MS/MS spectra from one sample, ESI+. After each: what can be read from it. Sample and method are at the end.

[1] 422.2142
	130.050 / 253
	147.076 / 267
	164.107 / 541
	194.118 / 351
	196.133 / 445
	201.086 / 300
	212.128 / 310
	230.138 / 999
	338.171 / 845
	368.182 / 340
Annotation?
Likely formula C17H31N3O9 ([M+H]+, ion C17H32N3O9+). RT 0.4 min.
Peak assignments: m/z 130.050 C5H8NO3+; m/z 147.076 C5H11N2O3+; m/z 164.107 C10H14NO+; m/z 194.118 C11H16NO2+; m/z 196.133 C11H18NO2+; m/z 201.086 C8H13N2O4+; m/z 212.128 C11H18NO3+; m/z 230.138 C11H20NO4+; m/z 338.171 C16H24N3O5+; m/z 368.182 C17H26N3O6+

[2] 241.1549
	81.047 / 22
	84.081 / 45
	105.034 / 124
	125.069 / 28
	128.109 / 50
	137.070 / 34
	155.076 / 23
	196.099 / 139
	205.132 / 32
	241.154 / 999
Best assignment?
Ion formula probably C12H21N2O3+. This scan alone may not settle the call. RT 0.4 min.
Peak assignments: m/z 81.047 C4H5N2+; m/z 84.081 C5H10N+; m/z 105.034 C7H5O+; m/z 128.109 C7H14NO+; m/z 137.070 C7H9N2O+; m/z 196.099 C10H14NO3+; m/z 241.154 precursor

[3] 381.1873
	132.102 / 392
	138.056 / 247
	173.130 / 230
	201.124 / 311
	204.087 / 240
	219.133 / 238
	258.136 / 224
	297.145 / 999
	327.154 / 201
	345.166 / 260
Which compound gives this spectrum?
Likely formula C15H28N2O9 ([M+H]+, ion C15H29N2O9+). Likely class: Carboxylic acids and derivatives. RT 0.6 min.
Peak assignments: m/z 132.102 C6H14NO2+; m/z 138.056 C7H8NO2+; m/z 173.130 C8H17N2O2+; m/z 201.124 C9H17N2O3+; m/z 204.087 C8H14NO5+; m/z 219.133 C9H19N2O4+; m/z 258.136 C12H20NO5+; m/z 297.145 C14H21N2O5+; m/z 345.166 C15H25N2O7+

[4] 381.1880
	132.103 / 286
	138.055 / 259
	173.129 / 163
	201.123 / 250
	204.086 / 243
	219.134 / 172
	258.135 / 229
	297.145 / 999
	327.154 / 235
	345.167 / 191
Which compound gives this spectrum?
Likely formula C15H28N2O9 ([M+H]+, ion C15H29N2O9+). Likely class: Carboxylic acids and derivatives. RT 0.6 min.
Peak assignments: m/z 132.103 C6H14NO2+; m/z 138.055 C7H8NO2+; m/z 173.129 C8H17N2O2+; m/z 201.123 C9H17N2O3+; m/z 204.086 C8H14NO5+; m/z 219.134 C9H19N2O4+; m/z 258.135 C12H20NO5+; m/z 297.145 C14H21N2O5+; m/z 345.167 C15H25N2O7+

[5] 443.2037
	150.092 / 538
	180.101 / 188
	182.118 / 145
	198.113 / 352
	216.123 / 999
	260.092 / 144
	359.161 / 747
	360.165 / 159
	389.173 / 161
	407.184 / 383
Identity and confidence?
Likely formula C20H30N2O9 ([M+H]+, ion C20H31N2O9+). Likely class: Carboxylic acids and derivatives. RT 0.6 min.
Peak assignments: m/z 150.092 C9H12NO+; m/z 180.101 C10H14NO2+; m/z 182.118 C10H16NO2+; m/z 198.113 C10H16NO3+; m/z 216.123 C10H18NO4+; m/z 359.161 C19H23N2O5+; m/z 389.173 C20H25N2O6+; m/z 407.184 C20H27N2O7+
Candidates for C20H30N2O9 [M+H]+, with the chance of each: 18% CC(C)C(NCC1(O)OCC(O)C(O)C1O)C(=O)NC(Cc1ccc(O)cc1)C(=O)O; 10% CC(C)C(NCC(=O)C(O)C(O)C(O)CO)C(=O)NC(Cc1ccc(O)cc1)C(=O)O (in silico); 72% other

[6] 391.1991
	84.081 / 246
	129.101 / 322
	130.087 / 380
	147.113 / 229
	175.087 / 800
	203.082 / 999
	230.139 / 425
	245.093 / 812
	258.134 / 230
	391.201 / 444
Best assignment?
Likely formula C19H26N4O5 ([M+H]+, ion C19H27N4O5+). RT 0.8 min.
Peak assignments: m/z 84.081 C5H10N+; m/z 129.101 C6H13N2O+; m/z 130.087 C6H12NO2+; m/z 147.113 C6H15N2O2+; m/z 175.087 C10H11N2O+; m/z 203.082 C11H11N2O2+; m/z 230.139 C11H20NO4+; m/z 245.093 C13H13N2O3+; m/z 258.134 C12H20NO5+; m/z 391.201 precursor
Candidates for C19H26N4O5 [M+H]+, with the chance of each: 15% NCCCCC(NC(=O)CC1NC(=O)C(Cc2ccccc2)NC1=O)C(=O)O (in silico); 85% other

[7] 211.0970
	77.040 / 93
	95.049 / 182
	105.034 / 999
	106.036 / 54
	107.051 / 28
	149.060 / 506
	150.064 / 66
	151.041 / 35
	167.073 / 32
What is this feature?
[M+H]+ of C11H14O4, probably 2-(2-Hydroxyethoxy)ethyl benzoate, O=C(OCCOCCO)c1ccccc1. Likely class: Benzene and substituted derivatives. RT 0.8 min.
Peak assignments: m/z 77.040 C6H5+ phenyl; m/z 95.049 C6H7O+; m/z 105.034 C7H5O+ benzoyl; m/z 149.060 C9H9O2+ (*CCOC(=O)c1ccccc1)
Candidates for C11H14O4 [M+H]+, with the chance of each: 74% 2-(2-Hydroxyethoxy)ethyl benzoate, O=C(OCCOCCO)c1ccccc1; 26% other

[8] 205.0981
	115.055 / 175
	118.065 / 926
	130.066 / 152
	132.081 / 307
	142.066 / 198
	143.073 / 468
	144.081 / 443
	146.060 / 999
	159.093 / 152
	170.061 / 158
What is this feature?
[M+H]+ of C11H12N2O2, probably Tryptophan, NC(Cc1c[nH]c2ccccc12)C(=O)O. Likely class: Indoles and derivatives. RT 0.9 min.
Peak assignments: m/z 115.055 C9H7+; m/z 118.065 C8H8N+ (*c1c[nH]c2ccccc12); m/z 130.066 C9H8N+ indolylmethyl (quinolinium); m/z 132.081 C9H10N+ (*Cc1c[nH]c2ccccc12); m/z 142.066 C10H8N+; m/z 144.081 C10H10N+; m/z 146.060 C9H8NO+; m/z 159.093 C10H11N2+ tryptophan immonium; m/z 170.061 C11H8NO+
Candidates for C11H12N2O2 [M+H]+, with the chance of each: 72% Tryptophan, NC(Cc1c[nH]c2ccccc12)C(=O)O; 28% other

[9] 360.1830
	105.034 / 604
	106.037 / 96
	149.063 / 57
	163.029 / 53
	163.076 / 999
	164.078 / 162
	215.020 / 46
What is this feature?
[M+NH4]+ of C20H22O5; best candidate, uncertain: Di(propylene glycol) dibenzoate, CC(COCC(C)OC(=O)c1ccccc1)OC(=O)c1ccccc1. Likely class: Benzene and substituted derivatives. RT 1.2 min.
Peak assignments: m/z 105.034 C7H5O+; m/z 163.076 C10H11O2+
Candidates for C20H22O5 [M+NH4]+, with the chance of each: 63% Di(propylene glycol) dibenzoate, CC(COCC(C)OC(=O)c1ccccc1)OC(=O)c1ccccc1; 14% 2-(2-benzoyloxypropoxy)propyl benzoate, CC(COC(=O)c1ccccc1)OCC(C)OC(=O)c1ccccc1; 6% 2-(1-benzoyloxypropan-2-yloxy)propyl benzoate, CC(COC(=O)c1ccccc1)OC(C)COC(=O)c1ccccc1; 4% 3-(3-benzoyloxypropoxy)propyl benzoate, O=C(OCCCOCCCOC(=O)c1ccccc1)c1ccccc1; 13% other

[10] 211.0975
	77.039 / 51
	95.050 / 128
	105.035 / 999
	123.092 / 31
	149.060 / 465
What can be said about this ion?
[M+H]+ of C11H14O4; best candidate, uncertain: 2-(2-Hydroxyethoxy)ethyl benzoate, O=C(OCCOCCO)c1ccccc1. Likely class: Benzene and substituted derivatives. RT 1.2 min.
Peak assignments: m/z 77.039 C6H5+; m/z 95.050 C6H7O+; m/z 105.035 C7H5O+; m/z 149.060 C9H9O2+
Candidates for C11H14O4 [M+H]+, with the chance of each: 55% 2-(2-Hydroxyethoxy)ethyl benzoate, O=C(OCCOCCO)c1ccccc1; 45% other

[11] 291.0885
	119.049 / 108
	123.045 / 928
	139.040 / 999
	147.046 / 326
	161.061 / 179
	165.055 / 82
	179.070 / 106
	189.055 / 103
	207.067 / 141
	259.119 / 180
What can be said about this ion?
[M+H]+ of C15H14O6, probably epicatechin, Oc1cc(O)c2c(c1)OC(c1ccc(O)c(O)c1)C(O)C2. Likely class: Flavonoids. RT 1.5 min.
Peak assignments: m/z 119.049 C8H7O+; m/z 123.045 C7H7O2+; m/z 139.040 C7H7O3+; m/z 147.046 C9H7O2+; m/z 161.061 C10H9O2+; m/z 165.055 C9H9O3+; m/z 179.070 C10H11O3+; m/z 189.055 C11H9O3+; m/z 207.067 C11H11O4+
Candidates for C15H14O6 [M+H]+, with the chance of each: 82% epicatechin, Oc1cc(O)c2c(c1)OC(c1ccc(O)c(O)c1)C(O)C2; 18% other

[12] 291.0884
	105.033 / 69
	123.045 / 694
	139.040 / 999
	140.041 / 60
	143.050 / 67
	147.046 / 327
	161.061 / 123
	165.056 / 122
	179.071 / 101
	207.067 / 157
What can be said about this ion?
[M+H]+ of C15H14O6, probably epicatechin, Oc1cc(O)c2c(c1)OC(c1ccc(O)c(O)c1)C(O)C2. Likely class: Flavonoids. RT 1.6 min.
Peak assignments: m/z 105.033 C7H5O+; m/z 123.045 C7H7O2+; m/z 139.040 C7H7O3+; m/z 143.050 C10H7O+; m/z 147.046 C9H7O2+; m/z 161.061 C10H9O2+; m/z 165.056 C9H9O3+; m/z 179.071 C10H11O3+; m/z 207.067 C11H11O4+
Candidates for C15H14O6 [M+H]+, with the chance of each: 82% epicatechin, Oc1cc(O)c2c(c1)OC(c1ccc(O)c(O)c1)C(O)C2; 18% other

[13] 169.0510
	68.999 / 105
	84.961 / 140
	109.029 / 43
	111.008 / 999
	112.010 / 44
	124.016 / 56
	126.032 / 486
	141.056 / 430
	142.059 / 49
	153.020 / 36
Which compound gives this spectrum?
[M+H]+ of C8H8O4; best candidate, uncertain: 2,6-Dimethoxyquinone, COC1=CC(=O)C=C(OC)C1=O. Likely class: Organooxygen compounds. RT 1.7 min.
Peak assignments: m/z 109.029 C6H5O2+; m/z 111.008 C5H3O3+; m/z 141.056 C7H9O3+
Candidates for C8H8O4 [M+H]+, with the chance of each: 60% 2,6-Dimethoxyquinone, COC1=CC(=O)C=C(OC)C1=O; 14% 2,5-Dimethoxy-1,4-benzoquinone, COC1=CC(=O)C(OC)=CC1=O; 5% 4,5-dimethoxycyclohexa-3,5-diene-1,2-dione, COC1=CC(=O)C(=O)C=C1OC; 4% 3,5-dimethoxycyclohexa-3,5-diene-1,2-dione, COC1=CC(=O)C(=O)C(OC)=C1; 17% other

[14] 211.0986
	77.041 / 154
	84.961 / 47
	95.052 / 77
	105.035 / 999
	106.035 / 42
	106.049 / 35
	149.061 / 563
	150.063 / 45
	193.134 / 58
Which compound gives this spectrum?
[M+H]+ of C11H14O4; a weak lead is 2-(2-Hydroxyethoxy)ethyl benzoate, O=C(OCCOCCO)c1ccccc1 or something close to it. Likely class: Benzene and substituted derivatives. RT 1.8 min.
Peak assignments: m/z 105.035 C7H5O+; m/z 149.061 C9H9O2+
Candidates for C11H14O4 [M+H]+, with the chance of each: 41% 2-(2-Hydroxyethoxy)ethyl benzoate, O=C(OCCOCCO)c1ccccc1; 59% other

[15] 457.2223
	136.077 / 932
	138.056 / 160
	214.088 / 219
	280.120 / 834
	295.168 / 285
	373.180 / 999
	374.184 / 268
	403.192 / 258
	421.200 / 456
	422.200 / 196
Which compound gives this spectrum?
Likely formula C21H32N2O9 ([M+H]+, ion C21H33N2O9+). This scan alone may not settle the call. RT 1.8 min.
Peak assignments: m/z 136.077 C8H10NO+; m/z 138.056 C7H8NO2+; m/z 214.088 C13H12NO2+; m/z 280.120 C14H18NO5+; m/z 295.168 C15H23N2O4+; m/z 373.180 C20H25N2O5+; m/z 403.192 C21H27N2O6+; m/z 421.200 C21H29N2O7+

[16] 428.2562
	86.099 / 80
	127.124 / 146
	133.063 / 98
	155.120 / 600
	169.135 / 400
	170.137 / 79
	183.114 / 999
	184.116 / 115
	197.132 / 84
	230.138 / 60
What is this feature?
Likely formula C19H33N5O6 ([M+H]+, ion C19H34N5O6+). This scan alone may not settle the call. RT 1.8 min.
Peak assignments: m/z 86.099 C5H12N+; m/z 127.124 C7H15N2+; m/z 133.063 C4H9N2O3+; m/z 155.120 C8H15N2O+; m/z 169.135 C9H17N2O+; m/z 183.114 C9H15N2O2+; m/z 197.132 C15H17+; m/z 230.138 C11H20NO4+

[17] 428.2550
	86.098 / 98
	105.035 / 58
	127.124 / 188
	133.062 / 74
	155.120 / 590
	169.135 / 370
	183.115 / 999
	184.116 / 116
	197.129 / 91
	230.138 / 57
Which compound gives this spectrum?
Likely formula C19H33N5O6 ([M+H]+, ion C19H34N5O6+). This scan alone may not settle the call. RT 1.8 min.
Peak assignments: m/z 86.098 C5H12N+; m/z 105.035 C7H5O+; m/z 127.124 C7H15N2+; m/z 133.062 C4H9N2O3+; m/z 155.120 C8H15N2O+; m/z 169.135 C9H17N2O+; m/z 183.115 C9H15N2O2+; m/z 197.129 C10H17N2O2+; m/z 230.138 C11H20NO4+

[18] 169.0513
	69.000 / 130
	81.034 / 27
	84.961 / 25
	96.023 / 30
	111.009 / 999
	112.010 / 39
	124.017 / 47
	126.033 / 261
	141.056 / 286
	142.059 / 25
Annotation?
[M+H]+ of C8H8O4; best candidate, uncertain: 2,6-Dimethoxyquinone, COC1=CC(=O)C=C(OC)C1=O. Likely class: Organooxygen compounds. RT 1.9 min.
Peak assignments: m/z 111.009 C5H3O3+; m/z 141.056 C7H9O3+
Candidates for C8H8O4 [M+H]+, with the chance of each: 60% 2,6-Dimethoxyquinone, COC1=CC(=O)C=C(OC)C1=O; 14% 2,5-Dimethoxy-1,4-benzoquinone, COC1=CC(=O)C(OC)=CC1=O; 5% 4,5-dimethoxycyclohexa-3,5-diene-1,2-dione, COC1=CC(=O)C(=O)C=C1OC; 4% 3,5-dimethoxycyclohexa-3,5-diene-1,2-dione, COC1=CC(=O)C(=O)C(OC)=C1; 17% other

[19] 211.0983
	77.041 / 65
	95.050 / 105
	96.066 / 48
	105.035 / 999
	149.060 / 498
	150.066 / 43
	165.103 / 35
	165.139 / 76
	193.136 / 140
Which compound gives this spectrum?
[M+H]+ of C11H14O4; a weak lead is 2-(2-Hydroxyethoxy)ethyl benzoate, O=C(OCCOCCO)c1ccccc1 or something close to it. Likely class: Benzene and substituted derivatives. RT 1.9 min.
Peak assignments: m/z 77.041 C6H5+; m/z 95.050 C6H7O+; m/z 105.035 C7H5O+; m/z 149.060 C9H9O2+
Candidates for C11H14O4 [M+H]+, with the chance of each: 41% 2-(2-Hydroxyethoxy)ethyl benzoate, O=C(OCCOCCO)c1ccccc1; 59% other

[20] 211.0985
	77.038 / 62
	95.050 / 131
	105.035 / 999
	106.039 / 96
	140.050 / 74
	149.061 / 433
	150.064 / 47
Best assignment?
[M+H]+ of C11H14O4; a weak lead is 2-(2-Hydroxyethoxy)ethyl benzoate, O=C(OCCOCCO)c1ccccc1 or something close to it. Likely class: Benzene and substituted derivatives. RT 2.0 min.
Peak assignments: m/z 77.038 C6H5+; m/z 95.050 C6H7O+; m/z 105.035 C7H5O+; m/z 149.061 C9H9O2+
Candidates for C11H14O4 [M+H]+, with the chance of each: 41% 2-(2-Hydroxyethoxy)ethyl benzoate, O=C(OCCOCCO)c1ccccc1; 59% other

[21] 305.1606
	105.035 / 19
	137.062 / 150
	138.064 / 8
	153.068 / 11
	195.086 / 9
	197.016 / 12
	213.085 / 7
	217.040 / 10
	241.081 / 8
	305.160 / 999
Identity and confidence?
[M+Na]+ of C12H26O7; best candidate, uncertain: Hexaethylene glycol, OCCOCCOCCOCCOCCOCCO. This ion alone may not settle the call. RT 2.1 min.
Peak assignments: m/z 105.035 C7H5O+; m/z 137.062 C8H9O2+; m/z 195.086 C7H15O6+; m/z 305.160 precursor

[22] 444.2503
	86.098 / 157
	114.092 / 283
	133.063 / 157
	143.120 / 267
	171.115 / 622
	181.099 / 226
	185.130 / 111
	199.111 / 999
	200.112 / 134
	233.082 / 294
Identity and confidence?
Ion formula probably C19H34N5O7+. This scan alone may not settle the call. RT 2.2 min.
Peak assignments: m/z 86.098 C5H12N+; m/z 114.092 C6H12NO+; m/z 133.063 C4H9N2O3+; m/z 143.120 C7H15N2O+; m/z 171.115 C8H15N2O2+; m/z 181.099 C9H13N2O2+; m/z 185.130 C9H17N2O2+

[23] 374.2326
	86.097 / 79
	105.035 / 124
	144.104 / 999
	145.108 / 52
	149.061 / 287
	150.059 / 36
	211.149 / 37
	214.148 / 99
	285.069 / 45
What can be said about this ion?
Ion formula probably C17H32N3O6+. This scan alone may not settle the call. RT 2.2 min.
Peak assignments: m/z 86.097 C5H12N+; m/z 105.035 C7H5O+; m/z 144.104 C7H14NO2+; m/z 149.061 C9H9O2+

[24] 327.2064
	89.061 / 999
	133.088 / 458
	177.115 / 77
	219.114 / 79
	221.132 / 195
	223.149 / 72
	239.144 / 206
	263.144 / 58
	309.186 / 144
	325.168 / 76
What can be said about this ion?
Likely formula C15H26N4O4 ([M+H]+, ion C15H27N4O4+). This scan alone may not settle the call. RT 2.6 min.
Peak assignments: m/z 177.115 C9H13N4+; m/z 219.114 C12H15N2O2+
Candidates for C15H26N4O4 [M+H]+, with the chance of each: 10% CC=C(N)C(=O)N1CCCC1C(=O)NC(CCCCN)C(=O)O (in silico); 90% other

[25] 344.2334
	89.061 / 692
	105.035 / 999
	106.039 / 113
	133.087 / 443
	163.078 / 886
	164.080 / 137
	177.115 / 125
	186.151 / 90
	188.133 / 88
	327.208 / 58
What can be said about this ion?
[M+NH4]+ of C14H30O8, probably heptaethylene glycol, OCCOCCOCCOCCOCCOCCOCCO. Likely class: Organooxygen compounds. RT 2.6 min.
Peak assignments: m/z 89.061 C4H9O2+ (*CCOCCO); m/z 105.035 C7H5O+; m/z 133.087 C6H13O3+ (*CCOCCOCCO); m/z 163.078 C10H11O2+; m/z 177.115 C8H17O4+ (*CCOCCOCCOCCO); m/z 186.151 C10H20NO2+
Candidates for C14H30O8 [M+NH4]+, with the chance of each: 88% heptaethylene glycol, OCCOCCOCCOCCOCCOCCOCCO; 12% other

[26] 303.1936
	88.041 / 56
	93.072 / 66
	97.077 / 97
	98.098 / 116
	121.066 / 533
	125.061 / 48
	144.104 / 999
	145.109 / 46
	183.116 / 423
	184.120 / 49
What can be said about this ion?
Likely formula C14H26N2O5 ([M+H]+, ion C14H27N2O5+). Likely class: Carboxylic acids and derivatives. This scan alone may not settle the call. RT 2.7 min.
Peak assignments: m/z 88.041 C3H6NO2+; m/z 93.072 C7H9+; m/z 97.077 C5H9N2+; m/z 98.098 C6H12N+; m/z 121.066 C8H9O+; m/z 125.061 C7H9O2+; m/z 144.104 C7H14NO2+

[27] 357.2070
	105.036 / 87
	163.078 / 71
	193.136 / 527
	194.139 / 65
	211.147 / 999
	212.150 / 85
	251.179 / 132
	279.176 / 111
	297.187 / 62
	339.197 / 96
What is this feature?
Ion formula probably C22H29O4+. RT 2.7 min.
Peak assignments: m/z 163.078 C10H11O2+; m/z 211.147 C16H19+; m/z 251.179 C19H23+; m/z 279.176 C20H23O+; m/z 297.187 C20H25O2+; m/z 339.197 C22H27O3+

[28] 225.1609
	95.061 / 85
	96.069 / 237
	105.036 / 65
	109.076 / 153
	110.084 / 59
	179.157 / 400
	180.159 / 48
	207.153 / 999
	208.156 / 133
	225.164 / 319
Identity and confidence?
Likely formula C12H20N2O2 ([M+H]+, ion C12H21N2O2+). This scan alone may not settle the call. RT 2.8 min.
Peak assignments: m/z 95.061 C5H7N2+; m/z 105.036 C7H5O+; m/z 109.076 C6H9N2+; m/z 179.157 C11H19N2+; m/z 207.153 C12H19N2O+
Candidates for C12H20N2O2 [M+H]+, with the chance of each: 13% 8-(1-methylimidazol-2-yl)octanoic acid, Cn1ccnc1CCCCCCCC(=O)O; 87% other

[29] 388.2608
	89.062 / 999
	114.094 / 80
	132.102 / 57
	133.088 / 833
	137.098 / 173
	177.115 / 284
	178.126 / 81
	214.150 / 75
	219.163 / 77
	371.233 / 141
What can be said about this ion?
Ion formula probably C17H34N5O5+. This spectrum alone may not be enough to confirm it. RT 2.9 min.
Peak assignments: m/z 132.102 C6H14NO2+; m/z 137.098 C9H13O+; m/z 371.233 C17H31N4O5+

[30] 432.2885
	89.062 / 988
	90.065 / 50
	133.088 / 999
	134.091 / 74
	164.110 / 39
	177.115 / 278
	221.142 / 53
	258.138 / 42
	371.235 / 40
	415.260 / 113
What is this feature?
Ion formula probably C24H38N3O4+. This scan alone may not settle the call. RT 3.0 min.
Peak assignments: m/z 415.260 C24H35N2O4+

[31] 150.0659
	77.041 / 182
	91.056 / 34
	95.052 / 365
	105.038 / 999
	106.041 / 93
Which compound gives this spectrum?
Likely formula C7H7N3O ([M+H]+, ion C7H8N3O+). Much of the strong signal is not assigned to this ion. RT 3.4 min.

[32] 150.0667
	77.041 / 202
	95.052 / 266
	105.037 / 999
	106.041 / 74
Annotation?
Likely formula C7H7N3O ([M+H]+, ion C7H8N3O+). Much of the strong signal is not assigned to this ion. RT 3.7 min.

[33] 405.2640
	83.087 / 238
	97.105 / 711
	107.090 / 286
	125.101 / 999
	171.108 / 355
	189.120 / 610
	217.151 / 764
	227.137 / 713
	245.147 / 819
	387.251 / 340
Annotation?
Ion formula probably C24H37O5+. This scan alone may not settle the call. Much of the strong signal is not assigned to this ion. RT 4.7 min.

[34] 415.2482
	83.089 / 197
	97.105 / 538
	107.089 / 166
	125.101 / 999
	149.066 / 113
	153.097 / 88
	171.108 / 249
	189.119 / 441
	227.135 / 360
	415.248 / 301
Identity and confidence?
Ion formula probably C23H36NaO5+. This ion alone may not settle the call. Much of the strong signal is not assigned to this ion. RT 4.8 min.

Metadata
Organism: Homo sapiens
Instrument: maXis
Preparation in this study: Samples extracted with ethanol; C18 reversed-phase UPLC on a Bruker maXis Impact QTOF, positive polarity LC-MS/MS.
Material: feces
Clinical group: healthy late preterm infant
Method: C18 RP-UPLC maXis Impact positive mode
Keywords: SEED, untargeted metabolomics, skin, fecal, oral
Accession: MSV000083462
